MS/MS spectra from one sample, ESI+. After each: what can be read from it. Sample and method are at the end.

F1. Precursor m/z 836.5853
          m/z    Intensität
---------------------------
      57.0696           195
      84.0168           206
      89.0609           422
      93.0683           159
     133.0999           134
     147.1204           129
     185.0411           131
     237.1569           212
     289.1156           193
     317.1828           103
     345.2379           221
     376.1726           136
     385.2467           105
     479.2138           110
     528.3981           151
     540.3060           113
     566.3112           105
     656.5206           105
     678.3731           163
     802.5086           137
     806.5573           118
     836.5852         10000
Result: Mass differences fit C6H12O6 to 656.5206. Small ions: 133.0999 C10H13+, 57.0696 C4H9+. Retention time: 7.8 min.

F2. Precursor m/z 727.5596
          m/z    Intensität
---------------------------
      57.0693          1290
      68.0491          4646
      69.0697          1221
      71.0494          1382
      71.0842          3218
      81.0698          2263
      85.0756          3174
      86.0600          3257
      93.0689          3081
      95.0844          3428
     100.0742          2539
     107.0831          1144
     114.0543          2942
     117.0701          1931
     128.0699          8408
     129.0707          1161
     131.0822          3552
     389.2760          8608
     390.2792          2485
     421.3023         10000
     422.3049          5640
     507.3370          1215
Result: Small ions: 117.0701 C9H9+, 114.0543 C5H8NO2+, 95.0844 C7H11+, 93.0689 C7H9+, 86.0600 C4H8NO+, 85.0756 C4H9N2+, 81.0698 C6H9+, 71.0494 C4H7O+, 69.0697 C5H9+, 68.0491 C4H6N+, 57.0693 C4H9+. Retention time: 7.8 min.

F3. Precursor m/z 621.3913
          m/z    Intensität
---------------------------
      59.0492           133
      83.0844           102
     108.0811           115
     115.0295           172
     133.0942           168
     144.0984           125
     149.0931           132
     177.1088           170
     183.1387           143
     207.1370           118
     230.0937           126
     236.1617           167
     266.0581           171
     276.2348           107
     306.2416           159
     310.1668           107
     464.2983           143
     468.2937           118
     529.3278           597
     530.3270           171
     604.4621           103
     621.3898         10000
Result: Mass differences fit C3H9NO2 to 530.3270. Small ions: 108.0811 C7H10N+, 83.0844 C6H11+, 59.0492 C3H7O+. Retention time: 7.4 min.

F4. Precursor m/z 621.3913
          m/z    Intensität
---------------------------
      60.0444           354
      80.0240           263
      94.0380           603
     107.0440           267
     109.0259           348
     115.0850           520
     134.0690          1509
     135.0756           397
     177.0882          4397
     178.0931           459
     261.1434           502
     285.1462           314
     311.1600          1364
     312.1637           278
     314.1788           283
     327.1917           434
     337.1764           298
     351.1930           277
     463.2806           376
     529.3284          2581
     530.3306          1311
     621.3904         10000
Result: Small ions: 60.0444 C2H6NO+. Retention time: 7.4 min.

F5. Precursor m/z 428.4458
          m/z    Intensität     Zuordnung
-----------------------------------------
      55.0547          1008       C4H7+
      56.0494          1891      C3H6N+
      57.0449           706
      57.0701          9878       C4H9+
      68.0584          1163
      71.0846          1501      C5H11+
      74.0597         10000     C3H8NO+
      75.0430           986     C3H7O2+
      75.0631          2152
      76.0397          1175    C2H6NO2+
      79.0547          1345       C6H7+
      81.0698           987       C6H9+
      83.0858           683      C6H11+
      91.0528          1095
      93.0687          1225       C7H9+
      95.0849          1172      C7H11+
     105.0697          1464
     119.0847           692
     134.0955          1157
     143.0858           875
     152.1031           685
     212.0788           616
Result: C27H58NO2+; most likely C27H57NO2 as [M+H]+. No structure assigned. This scan alone may not settle the call. Retention time: 7.3 min.

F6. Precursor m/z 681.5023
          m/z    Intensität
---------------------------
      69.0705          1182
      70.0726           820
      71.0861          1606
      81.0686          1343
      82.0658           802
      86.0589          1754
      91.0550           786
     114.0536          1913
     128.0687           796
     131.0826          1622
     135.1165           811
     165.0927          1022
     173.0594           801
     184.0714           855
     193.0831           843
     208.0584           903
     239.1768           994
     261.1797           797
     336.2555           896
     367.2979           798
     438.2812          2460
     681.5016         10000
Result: Small ions: 135.1165 C10H15+, 114.0536 C5H8NO2+, 86.0589 C4H8NO+, 71.0861 C5H11+. Retention time: 7.4 min.

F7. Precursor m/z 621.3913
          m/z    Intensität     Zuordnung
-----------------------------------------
      55.0172          5137      C3H3O+
      56.0497          7139      C3H6N+
      57.0688          7642       C4H9+
      60.0459          5347
      60.0554          5752
      67.0538         10000       C5H7+
      69.0686          7417
      70.0645          5420      C4H8N+
      79.0546          3948       C6H7+
      80.0498          6987      C5H6N+
      88.0747          5957    C4H10NO+
      93.0698          7324       C7H9+
      95.0839          5073
      96.0812          4878     C6H10N+
     102.0560          4175
     109.0996          9897
     116.0679          8960
     119.0834          6553
     134.0952          5166     C9H12N+
     145.0989          3958
     147.1134          4395
     177.0867          4399  C6H13N2O4+
Result: Best ion formula, uncertain: C37H53N2O6+. Retention time: 7.3 min.

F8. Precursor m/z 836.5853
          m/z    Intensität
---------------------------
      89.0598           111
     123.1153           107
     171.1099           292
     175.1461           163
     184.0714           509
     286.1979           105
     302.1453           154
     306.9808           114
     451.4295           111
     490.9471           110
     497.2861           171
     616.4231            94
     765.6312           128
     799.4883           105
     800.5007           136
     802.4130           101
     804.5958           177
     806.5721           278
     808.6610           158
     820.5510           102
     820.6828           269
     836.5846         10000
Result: Mass differences fit CH2O to 806.5721. Small ions: 89.0598 C4H9O2+. Commonly read as 89.0598 (polyethylene glycol unit), though other structures fit. Retention time: 7.7 min.

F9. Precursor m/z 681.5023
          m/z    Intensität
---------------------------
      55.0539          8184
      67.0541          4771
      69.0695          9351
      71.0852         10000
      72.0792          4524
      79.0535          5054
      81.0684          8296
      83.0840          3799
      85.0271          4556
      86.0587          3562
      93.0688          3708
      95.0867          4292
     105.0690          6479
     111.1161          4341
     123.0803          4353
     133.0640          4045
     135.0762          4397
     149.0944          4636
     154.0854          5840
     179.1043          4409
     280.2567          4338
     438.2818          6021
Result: Small ions: 123.0803 C8H11O+, 111.1161 C8H15+, 105.0690 C8H9+, 93.0688 C7H9+, 79.0535 C6H7+, 71.0852 C5H11+, 69.0695 C5H9+, 67.0541 C5H7+, 55.0539 C4H7+. Retention time: 7.4 min.

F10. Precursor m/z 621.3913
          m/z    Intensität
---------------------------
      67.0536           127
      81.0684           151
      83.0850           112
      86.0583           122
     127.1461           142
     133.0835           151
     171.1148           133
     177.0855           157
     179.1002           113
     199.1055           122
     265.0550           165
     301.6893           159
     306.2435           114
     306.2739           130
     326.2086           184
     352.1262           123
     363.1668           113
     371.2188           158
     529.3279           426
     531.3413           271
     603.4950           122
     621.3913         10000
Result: Small ions: 83.0850 C6H11+, 67.0536 C5H7+. Retention time: 7.3 min.

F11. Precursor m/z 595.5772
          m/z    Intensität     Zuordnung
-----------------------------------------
      55.0547          7715       C4H7+
      56.0513          1362
      57.0698          4966       C4H9+
      60.0443         10000     C2H6NO+
      67.0543          6567       C5H7+
      69.0694          4912       C5H9+
      70.0656          1528      C4H8N+
      71.0487           934      C4H7O+
      71.0847          2307      C5H11+
      81.0692          5288       C6H9+
      83.0851          2715      C6H11+
      85.1004          1465      C6H13+
      95.0849          6665      C7H11+
      97.0997          1963
     109.1004          4243      C8H13+
     133.0998          1046     C10H13+
     145.1009           866     C11H13+
     157.0993          1023
     254.2832           986    C17H36N+
     255.2866          1237
     266.2815          1283
     284.2952          1193   C18H38NO+
Result: Best ion formula, uncertain: C37H75N2O3+. Retention time: 7.7 min.

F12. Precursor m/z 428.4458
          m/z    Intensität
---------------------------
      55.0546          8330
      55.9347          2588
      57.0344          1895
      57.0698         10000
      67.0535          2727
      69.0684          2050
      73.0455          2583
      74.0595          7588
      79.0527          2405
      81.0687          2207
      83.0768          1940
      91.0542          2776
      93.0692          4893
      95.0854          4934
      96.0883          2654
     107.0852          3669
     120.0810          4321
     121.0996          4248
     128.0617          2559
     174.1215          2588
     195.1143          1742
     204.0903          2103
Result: Best ion formula, uncertain: C27H58NO2+. This scan alone may not settle the call. Retention time: 7.4 min.

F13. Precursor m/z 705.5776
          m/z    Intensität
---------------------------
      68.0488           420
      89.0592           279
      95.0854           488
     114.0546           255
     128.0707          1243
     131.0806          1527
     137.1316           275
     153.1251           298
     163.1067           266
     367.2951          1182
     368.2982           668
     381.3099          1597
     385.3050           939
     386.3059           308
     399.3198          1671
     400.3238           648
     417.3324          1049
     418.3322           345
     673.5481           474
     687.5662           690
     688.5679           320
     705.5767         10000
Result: Mass differences fit H2O to 687.5662, CH4O to 673.5481. Small ions: 163.1067 C6H15N2O3+, 137.1316 C10H17+, 131.0806 C5H11N2O2+, 128.0707 C6H10NO2+, 114.0546 C5H8NO2+, 95.0854 C7H11+, 89.0592 C4H9O2+, 68.0488 C4H6N+. Commonly read as 89.0592 (polyethylene glycol unit), though other structures fit. Retention time: 7.8 min.

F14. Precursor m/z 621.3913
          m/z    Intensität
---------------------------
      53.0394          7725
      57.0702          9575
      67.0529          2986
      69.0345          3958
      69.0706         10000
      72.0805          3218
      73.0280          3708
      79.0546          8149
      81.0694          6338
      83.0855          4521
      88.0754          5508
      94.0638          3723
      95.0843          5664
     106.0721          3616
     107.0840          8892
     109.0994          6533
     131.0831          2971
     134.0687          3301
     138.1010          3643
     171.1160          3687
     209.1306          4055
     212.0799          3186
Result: Small ions: 171.1160 C13H15+, 95.0843 C7H11+, 88.0754 C4H10NO+, 83.0855 C6H11+, 81.0694 C6H9+, 79.0546 C6H7+, 73.0280 C3H5O2+, 72.0805 C4H10N+, 57.0702 C4H9+. Retention time: 7.4 min.

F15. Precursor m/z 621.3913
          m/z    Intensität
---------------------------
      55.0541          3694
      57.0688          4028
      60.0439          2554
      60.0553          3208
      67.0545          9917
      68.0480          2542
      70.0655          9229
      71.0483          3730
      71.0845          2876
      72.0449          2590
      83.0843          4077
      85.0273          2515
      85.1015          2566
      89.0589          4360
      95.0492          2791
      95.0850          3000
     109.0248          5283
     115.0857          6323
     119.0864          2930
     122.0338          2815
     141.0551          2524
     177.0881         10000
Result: Small ions: 122.0338 C5H4N3O+, 115.0857 C5H11N2O+, 95.0850 C7H11+, 95.0492 C6H7O+, 89.0589 C4H9O2+, 85.1015 C6H13+, 85.0273 C4H5O2+, 72.0449 C3H6NO+, 71.0845 C5H11+, 70.0655 C4H8N+, 67.0545 C5H7+, 60.0439 C2H6NO+, 57.0688 C4H9+, 55.0541 C4H7+. Commonly read as 89.0589 (polyethylene glycol unit), 70.0655 (proline immonium), though other structures fit. Retention time: 7.4 min.

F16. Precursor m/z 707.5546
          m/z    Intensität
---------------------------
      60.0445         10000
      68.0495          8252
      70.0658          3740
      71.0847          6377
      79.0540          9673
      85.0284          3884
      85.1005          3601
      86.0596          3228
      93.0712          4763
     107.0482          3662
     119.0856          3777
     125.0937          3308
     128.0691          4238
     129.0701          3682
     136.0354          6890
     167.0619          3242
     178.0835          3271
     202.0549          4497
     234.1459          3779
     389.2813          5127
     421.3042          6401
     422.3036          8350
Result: Small ions: 129.0701 C10H9+, 119.0856 C9H11+, 86.0596 C4H8NO+, 85.1005 C6H13+, 85.0284 C4H5O2+, 79.0540 C6H7+, 71.0847 C5H11+, 68.0495 C4H6N+, 60.0445 C2H6NO+. Retention time: 7.6 min.

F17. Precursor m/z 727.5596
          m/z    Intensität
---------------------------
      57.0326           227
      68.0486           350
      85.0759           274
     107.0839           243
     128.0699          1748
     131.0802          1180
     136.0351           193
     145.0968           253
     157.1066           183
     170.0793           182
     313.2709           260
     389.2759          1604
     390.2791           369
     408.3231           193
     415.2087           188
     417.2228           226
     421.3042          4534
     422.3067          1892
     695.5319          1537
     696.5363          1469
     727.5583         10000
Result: Mass differences fit CH4O to 695.5319. Small ions: 145.0968 C6H13N2O2+, 131.0802 C5H11N2O2+, 85.0759 C4H9N2+, 68.0486 C4H6N+, 57.0326 C3H5O+. Retention time: 7.8 min.

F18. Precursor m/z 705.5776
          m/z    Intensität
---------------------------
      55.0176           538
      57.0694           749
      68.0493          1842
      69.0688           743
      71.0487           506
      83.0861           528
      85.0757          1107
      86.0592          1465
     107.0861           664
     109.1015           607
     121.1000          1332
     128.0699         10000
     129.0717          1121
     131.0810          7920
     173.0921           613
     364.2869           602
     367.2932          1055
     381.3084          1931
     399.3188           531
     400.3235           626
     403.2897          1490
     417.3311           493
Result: Tentative formulas, best first: C42H77N2O6+ (score 0.25, explains 89%). Small ions: 131.0810 C5H11N2O2+, 121.1000 C9H13+, 109.1015 C8H13+, 86.0592 C4H8NO+, 85.0757 C4H9N2+, 83.0861 C6H11+, 69.0688 C5H9+, 68.0493 C4H6N+, 57.0694 C4H9+, 55.0176 C3H3O+. Retention time: 7.9 min.

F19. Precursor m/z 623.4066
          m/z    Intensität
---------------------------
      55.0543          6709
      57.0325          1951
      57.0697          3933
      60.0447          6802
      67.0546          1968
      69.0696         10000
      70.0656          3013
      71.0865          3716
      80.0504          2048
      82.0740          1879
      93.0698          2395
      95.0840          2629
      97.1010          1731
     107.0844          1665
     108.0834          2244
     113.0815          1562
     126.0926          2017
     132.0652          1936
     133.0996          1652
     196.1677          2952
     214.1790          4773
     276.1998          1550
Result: Small ions: 132.0652 C5H10NO3+, 113.0815 C4H9N4+, 107.0844 C8H11+, 97.1010 C7H13+, 93.0698 C7H9+, 70.0656 C4H8N+, 69.0696 C5H9+, 67.0546 C5H7+, 60.0447 C2H6NO+, 57.0697 C4H9+, 57.0325 C3H5O+, 55.0543 C4H7+. Commonly read as 70.0656 (proline immonium), though other structures fit. Retention time: 7.3 min.

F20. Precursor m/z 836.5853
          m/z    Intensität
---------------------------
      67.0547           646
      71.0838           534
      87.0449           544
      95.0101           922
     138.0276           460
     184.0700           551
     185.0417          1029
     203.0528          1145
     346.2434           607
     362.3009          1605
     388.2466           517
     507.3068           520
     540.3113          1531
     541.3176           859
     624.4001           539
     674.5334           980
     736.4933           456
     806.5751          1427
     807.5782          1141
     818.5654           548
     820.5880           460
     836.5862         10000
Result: Small ions: 67.0547 C5H7+. Retention time: 7.8 min.

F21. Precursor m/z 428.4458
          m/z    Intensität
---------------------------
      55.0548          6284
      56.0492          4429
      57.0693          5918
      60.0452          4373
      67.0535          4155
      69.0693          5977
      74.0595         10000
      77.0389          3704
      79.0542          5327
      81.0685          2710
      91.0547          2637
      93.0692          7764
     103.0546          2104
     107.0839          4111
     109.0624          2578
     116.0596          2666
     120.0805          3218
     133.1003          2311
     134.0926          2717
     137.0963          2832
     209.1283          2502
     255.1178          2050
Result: Best ion formula, uncertain: C27H58NO2+. This scan alone may not settle the call. Retention time: 7.4 min.

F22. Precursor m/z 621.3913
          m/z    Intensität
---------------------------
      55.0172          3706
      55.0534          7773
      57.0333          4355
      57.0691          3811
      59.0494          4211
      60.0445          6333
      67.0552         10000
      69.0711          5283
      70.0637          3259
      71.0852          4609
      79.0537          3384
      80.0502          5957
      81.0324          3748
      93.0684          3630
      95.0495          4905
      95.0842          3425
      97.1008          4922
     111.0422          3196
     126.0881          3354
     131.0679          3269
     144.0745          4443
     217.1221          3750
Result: Small ions: 97.1008 C7H13+, 95.0842 C7H11+, 95.0495 C6H7O+, 79.0537 C6H7+, 71.0852 C5H11+, 60.0445 C2H6NO+, 59.0494 C3H7O+, 57.0691 C4H9+, 57.0333 C3H5O+, 55.0534 C4H7+, 55.0172 C3H3O+. Retention time: 7.3 min.

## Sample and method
Sample origin: Tunicata
Instrument: 6545 Q-TOF LC/MS
Preparation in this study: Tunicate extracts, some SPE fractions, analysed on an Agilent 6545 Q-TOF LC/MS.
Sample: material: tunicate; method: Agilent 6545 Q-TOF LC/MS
Dataset: South African Tunicate 2018 collection in Algoa Bay
Keywords: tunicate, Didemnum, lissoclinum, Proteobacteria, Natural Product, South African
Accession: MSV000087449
